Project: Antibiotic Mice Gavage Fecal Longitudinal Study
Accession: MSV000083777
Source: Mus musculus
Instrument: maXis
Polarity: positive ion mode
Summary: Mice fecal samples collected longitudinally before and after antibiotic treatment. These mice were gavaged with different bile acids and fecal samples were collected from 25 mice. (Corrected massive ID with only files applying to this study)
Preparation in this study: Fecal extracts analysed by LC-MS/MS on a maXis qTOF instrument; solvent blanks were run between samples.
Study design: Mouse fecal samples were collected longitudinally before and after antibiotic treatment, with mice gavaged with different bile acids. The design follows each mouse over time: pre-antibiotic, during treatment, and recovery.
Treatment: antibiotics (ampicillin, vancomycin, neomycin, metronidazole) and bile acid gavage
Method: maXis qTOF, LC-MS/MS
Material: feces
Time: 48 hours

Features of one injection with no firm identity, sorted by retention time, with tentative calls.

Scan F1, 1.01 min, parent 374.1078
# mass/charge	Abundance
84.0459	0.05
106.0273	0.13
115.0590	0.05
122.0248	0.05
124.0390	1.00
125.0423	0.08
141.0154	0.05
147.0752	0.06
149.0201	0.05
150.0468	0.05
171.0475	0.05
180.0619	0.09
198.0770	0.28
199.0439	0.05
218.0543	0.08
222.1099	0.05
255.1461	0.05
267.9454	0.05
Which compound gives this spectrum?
Best ion formula, uncertain: C15H20NO10+. Estimated probability 0.58.
Fragment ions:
  124.0390 C6H6NO2+
  199.0439 C5H11O8+

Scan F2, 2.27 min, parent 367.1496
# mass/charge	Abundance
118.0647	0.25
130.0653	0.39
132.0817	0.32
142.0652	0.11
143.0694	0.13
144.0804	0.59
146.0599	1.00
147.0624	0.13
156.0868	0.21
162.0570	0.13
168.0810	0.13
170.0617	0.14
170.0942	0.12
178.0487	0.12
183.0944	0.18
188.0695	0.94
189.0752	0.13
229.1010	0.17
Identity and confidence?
Likely 1-beta-D-Glucopyranosyl-L-tryptophan, NC(Cc1cn(C2OC(CO)C(O)C(O)C2O)c2ccccc12)C(=O)O or a close isomer (C17H22N2O7, [M+H]+). Likely class: Nucleoside and nucleotide analogues. Estimated probability 0.82.
Fragment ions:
  118.0647 C8H8N+
  130.0653 C9H8N+
  142.0652 C10H8N+
  143.0694 C7H11O3+
  144.0804 C10H10N+
  146.0599 C9H8NO+
  168.0810 C12H10N+
  178.0487 C9H8NO3+
  188.0695 C11H10NO2+
Possible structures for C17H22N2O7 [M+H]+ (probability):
  1-beta-D-Glucopyranosyl-L-tryptophan, NC(Cc1cn(C2OC(CO)C(O)C(O)C2O)c2ccccc12)C(=O)O: 0.33
  Tryptophan 2-C-mannoside, NC(Cc1c(C2OC(CO)C(O)C(O)C2O)[nH]c2ccccc12)C(=O)O: 0.25
  NC(Cc1c[nH]c2ccccc12)C(=O)OC1C(O)OC(CO)C(O)C1O: 0.05
  O=C(O)C(Cc1c[nH]c2ccccc12)NC1OC(CO)C(O)C(O)C1O: 0.03
  not listed: 0.34

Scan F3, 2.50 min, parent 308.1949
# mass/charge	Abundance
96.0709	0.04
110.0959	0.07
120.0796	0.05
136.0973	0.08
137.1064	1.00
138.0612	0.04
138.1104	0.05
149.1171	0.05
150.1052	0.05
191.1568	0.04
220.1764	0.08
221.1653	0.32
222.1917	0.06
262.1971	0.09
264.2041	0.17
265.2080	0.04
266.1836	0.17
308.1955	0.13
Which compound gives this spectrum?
Likely formula C16H25N3O3 ([M+H]+, ion C16H26N3O3+). This scan alone may not settle the call. Estimated probability 0.86.
Fragment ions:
  110.0959 C7H12N+
  136.0973 C5H14NO3+
  137.1064 C8H13N2+
  149.1171 C7H17O3+
  221.1653 C13H21N2O+
  308.1955 C16H26N3O3+ precursor

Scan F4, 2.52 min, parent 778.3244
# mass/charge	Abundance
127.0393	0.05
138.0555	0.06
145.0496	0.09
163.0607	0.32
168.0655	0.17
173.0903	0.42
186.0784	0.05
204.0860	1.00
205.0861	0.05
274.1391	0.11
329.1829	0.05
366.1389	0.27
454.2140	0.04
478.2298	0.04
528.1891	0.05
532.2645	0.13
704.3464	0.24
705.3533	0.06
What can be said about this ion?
Low-mass fragments fit 168.0655 C8H10NO3+, 145.0496 C6H9O4+, 127.0393 C6H7O3+.

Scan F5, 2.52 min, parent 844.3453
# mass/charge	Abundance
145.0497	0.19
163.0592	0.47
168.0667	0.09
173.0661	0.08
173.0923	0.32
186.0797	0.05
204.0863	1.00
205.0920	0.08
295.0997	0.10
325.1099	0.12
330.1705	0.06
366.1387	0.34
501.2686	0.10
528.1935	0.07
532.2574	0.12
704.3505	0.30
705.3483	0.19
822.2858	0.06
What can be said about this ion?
Low-mass fragments fit 173.0923 C7H13N2O3+, 145.0497 C6H9O4+.

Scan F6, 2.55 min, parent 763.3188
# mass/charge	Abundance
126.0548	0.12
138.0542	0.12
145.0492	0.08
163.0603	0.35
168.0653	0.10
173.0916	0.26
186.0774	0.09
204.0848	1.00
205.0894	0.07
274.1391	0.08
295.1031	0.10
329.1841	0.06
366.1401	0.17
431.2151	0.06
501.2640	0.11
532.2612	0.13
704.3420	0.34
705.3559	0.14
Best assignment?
Low-mass fragments fit 173.0916 C7H13N2O3+, 168.0653 C8H10NO3+, 163.0603 C6H11O5+, 145.0492 C6H9O4+, 126.0548 C6H8NO2+. Possible markers: 163.0603 (hexose oxonium).

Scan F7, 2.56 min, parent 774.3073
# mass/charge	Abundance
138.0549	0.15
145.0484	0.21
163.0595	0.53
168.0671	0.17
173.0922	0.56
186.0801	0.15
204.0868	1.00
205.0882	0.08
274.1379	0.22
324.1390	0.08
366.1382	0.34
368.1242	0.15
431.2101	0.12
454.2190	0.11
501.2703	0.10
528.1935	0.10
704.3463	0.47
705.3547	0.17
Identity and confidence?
Low-mass fragments fit 173.0922 C7H13N2O3+, 138.0549 C7H8NO2+.

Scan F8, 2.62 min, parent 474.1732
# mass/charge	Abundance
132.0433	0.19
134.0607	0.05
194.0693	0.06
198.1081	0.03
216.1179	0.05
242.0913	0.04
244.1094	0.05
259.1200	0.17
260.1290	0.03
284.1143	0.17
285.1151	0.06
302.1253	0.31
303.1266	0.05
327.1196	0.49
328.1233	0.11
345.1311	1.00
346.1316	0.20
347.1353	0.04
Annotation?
[M+H]+ of C20H23N7O7, probably Folinic acid, Nc1nc(=O)c2c([nH]1)NCC(CNc1ccc(C(=O)NC(CCC(=O)O)C(=O)O)cc1)N2C=O. Likely class: Carboxylic acids and derivatives. Estimated probability 0.74.
Fragment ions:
  132.0433 C8H6NO+
  134.0607 C8H8NO+
  242.0913 C13H12N3O2+
  259.1200 C15H17NO3+•
  284.1143 C14H14N5O2+
  302.1253 C14H16N5O3+
  327.1196 C15H15N6O3+ from *C(=O)c1ccc(NCC2CNc3[nH]c(N)nc(=O)c3N2C=O)cc1
  345.1311 C15H17N6O4+
Possible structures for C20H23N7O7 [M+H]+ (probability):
  Folinic acid, Nc1nc(=O)c2c([nH]1)NCC(CNc1ccc(C(=O)NC(CCC(=O)O)C(=O)O)cc1)N2C=O: 0.74
  CN1C(=O)c2nc(N)nc(=O)n2CC1CNc1ccc(C(=O)NC(CCC(=O)O)C(=O)O)cc1: 0.05
  10-Formyltetrahydrofolate, Nc1nc2c(c(=O)[nH]1)NC(CN(C=O)c1ccc(C(=O)NC(CCC(=O)O)C(=O)O)cc1)CN2: 0.03
  not listed: 0.18

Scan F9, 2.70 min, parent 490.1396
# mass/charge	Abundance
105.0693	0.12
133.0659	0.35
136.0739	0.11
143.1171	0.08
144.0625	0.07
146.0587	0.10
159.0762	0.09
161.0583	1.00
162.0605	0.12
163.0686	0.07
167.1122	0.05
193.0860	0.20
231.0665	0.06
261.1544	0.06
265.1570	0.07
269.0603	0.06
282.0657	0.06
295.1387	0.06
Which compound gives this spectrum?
Low-mass fragments fit 159.0762 C6H11N2O3+, 105.0693 C8H9+.

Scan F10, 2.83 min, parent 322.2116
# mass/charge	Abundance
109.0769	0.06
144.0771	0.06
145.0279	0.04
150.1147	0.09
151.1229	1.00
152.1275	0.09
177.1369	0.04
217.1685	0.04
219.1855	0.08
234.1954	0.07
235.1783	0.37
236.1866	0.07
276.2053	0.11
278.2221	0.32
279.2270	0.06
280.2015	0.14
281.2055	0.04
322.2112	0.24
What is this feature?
Precursor loses C2H2O to 280.2015, CO2 to 278.2221, CH2O2 to 276.2053. Low-mass fragments fit 151.1229 C9H15N2+.

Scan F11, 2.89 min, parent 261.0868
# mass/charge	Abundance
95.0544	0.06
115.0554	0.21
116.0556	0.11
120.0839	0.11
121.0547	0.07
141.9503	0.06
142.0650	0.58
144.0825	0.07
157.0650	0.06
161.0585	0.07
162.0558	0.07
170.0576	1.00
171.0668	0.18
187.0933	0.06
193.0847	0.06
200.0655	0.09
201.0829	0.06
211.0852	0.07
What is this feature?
Best ion formula, uncertain: C13H13N2O4+. Estimated probability 0.65.
Fragment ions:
  142.0650 C10H8N+
  157.0650 C11H9O+
  170.0576 C8H10O4+•
  171.0668 C11H9NO+•
Possible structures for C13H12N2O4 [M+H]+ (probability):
  O=C(O)C1Cc2c([nH]c3ccccc23)C(C(=O)O)N1: 0.11
  ethyl 3-(1H-indol-3-yl)-2-nitroprop-2-enoate, CCOC(=O)C(=Cc1c[nH]c2ccccc12)[N+](=O)[O-]: 0.04
  not listed: 0.85

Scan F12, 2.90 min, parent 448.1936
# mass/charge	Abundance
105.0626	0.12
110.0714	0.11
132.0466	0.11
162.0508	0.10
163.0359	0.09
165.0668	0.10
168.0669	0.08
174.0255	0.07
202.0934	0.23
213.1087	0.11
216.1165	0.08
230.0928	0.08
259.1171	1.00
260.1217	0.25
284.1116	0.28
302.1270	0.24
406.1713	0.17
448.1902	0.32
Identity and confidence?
[M+H]+ of C19H25N7O6; best candidate, uncertain: NC1=NC2NCC(CNc3ccc(C(=O)NC(CCC(=O)O)C(=O)O)cc3)NC2C(=O)N1. Likely class: Carboxylic acids and derivatives. This scan alone may not settle the call. Estimated probability 0.52.
Fragment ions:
  110.0714 C5H8N3+
  162.0508 C4H8N3O4+
  202.0934 C6H12N5O3+
  230.0928 C12H12N3O2+
  259.1171 C12H19O6+
  284.1116 C13H18NO6+
  302.1270 C17H14N6+•
  406.1713 C18H24N5O6+
  448.1902 C19H26N7O6+ precursor
Possible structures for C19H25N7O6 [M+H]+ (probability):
  NC1=NC2NCC(CNc3ccc(C(=O)NC(CCC(=O)O)C(=O)O)cc3)NC2C(=O)N1: 0.52
  not listed: 0.48

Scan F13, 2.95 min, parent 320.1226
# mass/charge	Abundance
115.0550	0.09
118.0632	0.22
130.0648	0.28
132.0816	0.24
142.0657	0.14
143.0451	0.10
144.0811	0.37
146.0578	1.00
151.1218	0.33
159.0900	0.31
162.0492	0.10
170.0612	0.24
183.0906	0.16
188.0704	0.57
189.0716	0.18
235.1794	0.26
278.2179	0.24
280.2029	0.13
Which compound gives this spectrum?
Best ion formula, uncertain: C15H18N3O5+. Estimated probability 0.58.
Fragment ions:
  115.0550 C9H7+
  130.0648 C9H8N+
  142.0657 C10H8N+
  143.0451 C5H7N2O3+
  144.0811 C10H10N+
  183.0906 C12H11N2+
  188.0704 C11H10NO2+

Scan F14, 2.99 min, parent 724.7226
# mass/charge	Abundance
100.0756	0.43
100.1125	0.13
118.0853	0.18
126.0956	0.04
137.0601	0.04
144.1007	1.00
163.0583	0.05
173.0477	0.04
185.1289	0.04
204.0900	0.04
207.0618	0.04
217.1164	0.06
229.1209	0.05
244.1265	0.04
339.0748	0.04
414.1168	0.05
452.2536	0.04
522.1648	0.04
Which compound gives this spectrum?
Low-mass fragments fit 100.1125 C6H14N+, 100.0756 C5H10NO+.

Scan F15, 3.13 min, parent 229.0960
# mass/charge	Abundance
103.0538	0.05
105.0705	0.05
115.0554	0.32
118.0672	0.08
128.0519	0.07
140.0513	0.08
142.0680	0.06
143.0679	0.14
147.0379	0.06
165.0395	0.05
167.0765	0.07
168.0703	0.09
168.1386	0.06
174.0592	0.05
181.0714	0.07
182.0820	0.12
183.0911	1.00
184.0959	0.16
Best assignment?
[M+H]+ of C13H12N2O2; best candidate, uncertain: CC1=NC(C(=O)O)Cc2c1[nH]c1ccccc21. This scan alone may not settle the call. Estimated probability 0.66.
Fragment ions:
  103.0538 C8H7+
  105.0705 C8H9+
  183.0911 C12H11N2+
Possible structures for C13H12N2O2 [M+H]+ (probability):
  CC1=NC(C(=O)O)Cc2c1[nH]c1ccccc21: 0.66
  not listed: 0.34

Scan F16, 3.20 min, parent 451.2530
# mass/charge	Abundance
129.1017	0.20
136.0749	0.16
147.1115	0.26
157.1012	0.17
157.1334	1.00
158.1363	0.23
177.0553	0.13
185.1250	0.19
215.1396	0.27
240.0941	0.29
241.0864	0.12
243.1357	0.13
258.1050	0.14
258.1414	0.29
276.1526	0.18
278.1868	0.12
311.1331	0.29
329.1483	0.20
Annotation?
Low-mass fragments fit 157.1334 C8H17N2O+, 157.1012 C12H13+, 129.1017 C6H13N2O+.

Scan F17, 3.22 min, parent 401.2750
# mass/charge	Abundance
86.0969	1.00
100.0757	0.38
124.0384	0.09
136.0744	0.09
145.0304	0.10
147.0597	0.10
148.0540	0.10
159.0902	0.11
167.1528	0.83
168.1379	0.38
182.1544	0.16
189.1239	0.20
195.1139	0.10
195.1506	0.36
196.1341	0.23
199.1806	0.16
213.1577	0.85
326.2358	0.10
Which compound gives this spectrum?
Low-mass fragments fit 168.1379 C10H18NO+, 100.0757 C5H10NO+, 86.0969 C5H12N+. Possible markers: 86.0969 (leucine or isoleucine immonium).

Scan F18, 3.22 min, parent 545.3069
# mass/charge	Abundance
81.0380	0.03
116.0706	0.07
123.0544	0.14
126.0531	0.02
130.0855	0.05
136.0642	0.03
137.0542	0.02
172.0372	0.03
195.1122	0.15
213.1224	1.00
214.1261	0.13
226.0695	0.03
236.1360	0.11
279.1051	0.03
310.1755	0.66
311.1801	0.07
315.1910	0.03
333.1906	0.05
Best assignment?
Likely formula C27H40N6O6 ([M+H]+, ion C27H41N6O6+). Estimated probability 0.76.
Fragment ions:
  116.0706 C5H10NO2+
  123.0544 C6H7N2O+
  130.0855 C6H12NO2+
  195.1122 C10H15N2O2+
  213.1224 C10H17N2O3+
  310.1755 C15H24N3O4+
  333.1906 C17H25N4O3+

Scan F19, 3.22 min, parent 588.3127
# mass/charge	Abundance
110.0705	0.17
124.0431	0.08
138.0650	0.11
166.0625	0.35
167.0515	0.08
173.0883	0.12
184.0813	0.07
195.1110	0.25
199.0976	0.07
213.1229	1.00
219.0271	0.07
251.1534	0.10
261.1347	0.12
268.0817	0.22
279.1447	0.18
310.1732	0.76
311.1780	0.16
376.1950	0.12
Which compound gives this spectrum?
Best ion formula, uncertain: C28H42N7O7+. Estimated probability 0.53.
Fragment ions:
  110.0705 C5H8N3+
  166.0625 C9H10O3+•
  184.0813 C5H14NO6+
  195.1110 C8H13N5O+•
  199.0976 C11H11N4+
  213.1229 C10H17N2O3+
  251.1534 C17H19N2+
  261.1347 C13H17N4O2+
  279.1447 C13H19N4O3+
  376.1950 C15H28N4O7+•

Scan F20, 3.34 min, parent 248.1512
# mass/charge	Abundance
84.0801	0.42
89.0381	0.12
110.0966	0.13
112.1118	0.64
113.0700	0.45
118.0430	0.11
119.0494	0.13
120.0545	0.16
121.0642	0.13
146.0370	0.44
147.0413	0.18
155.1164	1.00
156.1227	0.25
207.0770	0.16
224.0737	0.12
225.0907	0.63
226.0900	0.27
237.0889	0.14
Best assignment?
Low-mass fragments fit 112.1118 C7H14N+, 110.0966 C7H12N+, 84.0801 C5H10N+. Possible markers: 84.0801 (lysine or pipecolate immonium).

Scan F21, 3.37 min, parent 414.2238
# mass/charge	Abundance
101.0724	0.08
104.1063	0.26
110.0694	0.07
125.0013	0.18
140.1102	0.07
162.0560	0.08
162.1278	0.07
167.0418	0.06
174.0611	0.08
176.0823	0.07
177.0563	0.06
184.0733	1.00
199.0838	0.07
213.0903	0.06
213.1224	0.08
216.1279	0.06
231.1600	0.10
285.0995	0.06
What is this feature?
Tentatively the lipid LPC 9:0;O (C17H36NO8P, [M+H]+). Estimated probability 0.74.
Fragment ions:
  104.1063 C5H14NO+
  162.1278 C11H16N+
  184.0733 C5H15NO4P+
  213.0903 C14H13O2+

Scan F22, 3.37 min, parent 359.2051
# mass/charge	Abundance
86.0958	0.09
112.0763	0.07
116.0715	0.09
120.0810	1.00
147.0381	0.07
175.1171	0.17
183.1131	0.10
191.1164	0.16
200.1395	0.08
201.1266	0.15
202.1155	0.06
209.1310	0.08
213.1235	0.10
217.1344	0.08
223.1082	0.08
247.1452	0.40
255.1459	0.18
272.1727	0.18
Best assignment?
Low-mass fragments fit 120.0810 C8H10N+, 86.0958 C5H12N+. Possible markers: 120.0810 (phenylalanine immonium).

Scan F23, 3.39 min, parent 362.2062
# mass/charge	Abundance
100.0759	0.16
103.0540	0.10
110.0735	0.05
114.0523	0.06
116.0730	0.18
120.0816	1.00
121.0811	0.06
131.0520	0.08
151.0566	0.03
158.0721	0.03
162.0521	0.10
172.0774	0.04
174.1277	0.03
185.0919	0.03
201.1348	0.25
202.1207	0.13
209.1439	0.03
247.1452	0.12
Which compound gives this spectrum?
Likely formula C19H27N3O4 ([M+H]+, ion C19H28N3O4+). This scan alone may not settle the call. Estimated probability 0.70.
Fragment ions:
  100.0759 C5H10NO+
  103.0540 C8H7+
  120.0816 C8H10N+
Possible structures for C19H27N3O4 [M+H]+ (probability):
  Phe-Val-Pro, CC(C)C(NC(=O)C(N)Cc1ccccc1)C(=O)N1CCCC1C(=O)O: 0.19
  Val-Phe-Pro, CC(C)C(N)C(=O)NC(Cc1ccccc1)C(=O)N1CCCC1C(=O)O: 0.10
  not listed: 0.71

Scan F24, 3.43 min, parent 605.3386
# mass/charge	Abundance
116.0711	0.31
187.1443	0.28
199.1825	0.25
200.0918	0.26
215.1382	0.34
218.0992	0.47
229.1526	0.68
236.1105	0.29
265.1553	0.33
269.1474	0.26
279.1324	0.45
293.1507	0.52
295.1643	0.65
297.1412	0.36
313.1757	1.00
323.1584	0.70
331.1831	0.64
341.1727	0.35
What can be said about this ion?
Likely formula C27H48N4O11 ([M+H]+, ion C27H49N4O11+). Likely class: Carboxylic acids and derivatives. Estimated probability 0.89.
Fragment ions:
  116.0711 C5H10NO2+
  187.1443 C9H19N2O2+
  200.0918 C9H14NO4+
  215.1382 C10H19N2O3+
  265.1553 C14H21N2O3+
  295.1643 C15H23N2O4+
  313.1757 C15H25N2O5+
  331.1831 C10H27N4O8+

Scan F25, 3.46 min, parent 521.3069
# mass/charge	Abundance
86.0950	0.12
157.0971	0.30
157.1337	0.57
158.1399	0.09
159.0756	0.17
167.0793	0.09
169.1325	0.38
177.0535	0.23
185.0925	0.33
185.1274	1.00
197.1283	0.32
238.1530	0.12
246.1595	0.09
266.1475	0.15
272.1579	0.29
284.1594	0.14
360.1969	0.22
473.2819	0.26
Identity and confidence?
Low-mass fragments fit 159.0756 C6H11N2O3+, 157.1337 C8H17N2O+, 157.0971 C7H13N2O2+.
